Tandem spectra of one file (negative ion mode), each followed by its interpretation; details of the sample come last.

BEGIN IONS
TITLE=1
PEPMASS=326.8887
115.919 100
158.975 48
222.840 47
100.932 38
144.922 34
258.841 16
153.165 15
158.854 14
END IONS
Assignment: Likely inorganic or metal-containing ion. Observed at 1.7 min. CE 25.

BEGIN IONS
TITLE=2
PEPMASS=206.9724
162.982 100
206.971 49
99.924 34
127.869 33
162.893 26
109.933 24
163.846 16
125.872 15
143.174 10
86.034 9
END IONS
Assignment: Likely inorganic or metal-containing ion. The spectrum may be mixed. Observed at 1.7 min. CE 25.

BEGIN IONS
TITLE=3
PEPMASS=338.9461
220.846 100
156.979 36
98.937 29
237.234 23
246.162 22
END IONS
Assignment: Likely inorganic or metal-containing ion. Observed at 1.7 min. CE 25.

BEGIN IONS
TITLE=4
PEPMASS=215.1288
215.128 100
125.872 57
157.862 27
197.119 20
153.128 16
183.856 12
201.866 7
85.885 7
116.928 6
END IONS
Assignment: Tentative composition C11H19O4-. Another ion of the same compound would help confirm this. Observed at 1.7 min. CE 25.

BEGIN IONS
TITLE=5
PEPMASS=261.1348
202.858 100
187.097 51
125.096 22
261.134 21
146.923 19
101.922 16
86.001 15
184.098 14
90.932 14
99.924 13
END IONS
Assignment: Tentative composition C12H21O6-. Some main peaks are unassigned, so the spectrum may be mixed. The spectrum may be mixed. Observed at 1.7 min. CE 25.

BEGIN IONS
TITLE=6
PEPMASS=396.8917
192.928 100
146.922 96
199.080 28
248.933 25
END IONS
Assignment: Likely inorganic or metal-containing ion. Observed at 1.7 min. CE 25.

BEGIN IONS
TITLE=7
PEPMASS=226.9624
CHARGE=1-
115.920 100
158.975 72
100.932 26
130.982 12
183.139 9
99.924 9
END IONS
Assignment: Likely inorganic or metal-containing ion. Observed at 1.8 min. CE 25.

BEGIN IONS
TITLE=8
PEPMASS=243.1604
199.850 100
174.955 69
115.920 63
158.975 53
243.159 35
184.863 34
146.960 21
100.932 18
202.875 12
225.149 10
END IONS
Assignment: Likely inorganic or metal-containing ion. The spectrum may be mixed. Observed at 1.7 min. CE 25.

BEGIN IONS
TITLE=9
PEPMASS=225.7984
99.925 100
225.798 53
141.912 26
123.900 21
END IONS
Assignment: Likely inorganic or metal-containing ion. Observed at 1.7 min. CE 25.

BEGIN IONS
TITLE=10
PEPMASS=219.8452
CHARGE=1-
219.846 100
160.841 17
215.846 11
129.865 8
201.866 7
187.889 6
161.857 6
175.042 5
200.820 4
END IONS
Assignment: Likely inorganic or metal-containing ion. Observed at 1.7 min. CE 25.

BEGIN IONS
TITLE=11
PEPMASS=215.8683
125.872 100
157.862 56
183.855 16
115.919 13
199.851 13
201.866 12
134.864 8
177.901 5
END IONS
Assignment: Likely inorganic or metal-containing ion. The spectrum may be mixed. Observed at 1.7 min. CE 25.

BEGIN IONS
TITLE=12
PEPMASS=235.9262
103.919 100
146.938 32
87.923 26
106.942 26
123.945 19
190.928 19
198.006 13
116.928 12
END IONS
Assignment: Likely inorganic or metal-containing ion. Observed at 1.7 min. CE 25.

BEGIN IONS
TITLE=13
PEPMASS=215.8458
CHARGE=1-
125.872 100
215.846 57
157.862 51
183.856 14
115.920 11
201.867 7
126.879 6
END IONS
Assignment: Likely inorganic or metal-containing ion. The spectrum may be mixed. Observed at 1.8 min. CE 25.

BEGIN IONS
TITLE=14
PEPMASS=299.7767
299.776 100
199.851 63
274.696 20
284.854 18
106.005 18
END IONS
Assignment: Likely inorganic or metal-containing ion. Observed at 1.7 min. CE 25.

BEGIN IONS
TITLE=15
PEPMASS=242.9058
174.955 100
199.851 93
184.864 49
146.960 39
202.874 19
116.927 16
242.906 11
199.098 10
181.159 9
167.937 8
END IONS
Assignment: Likely inorganic or metal-containing ion. The spectrum may be mixed. Observed at 1.7 min. CE 25.

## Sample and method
Source: Homo sapiens
Instrument: Thermo Q Exactive Orbitrap
This injection: blank injection
Run details: genotype: control shRNA (shNC); extract: methanol-chloroform lipid extraction; strain: RCC4; medium: DMEM with 10% fetal bovine serum; method: negative ion mode; material: renal cancer cells
Project: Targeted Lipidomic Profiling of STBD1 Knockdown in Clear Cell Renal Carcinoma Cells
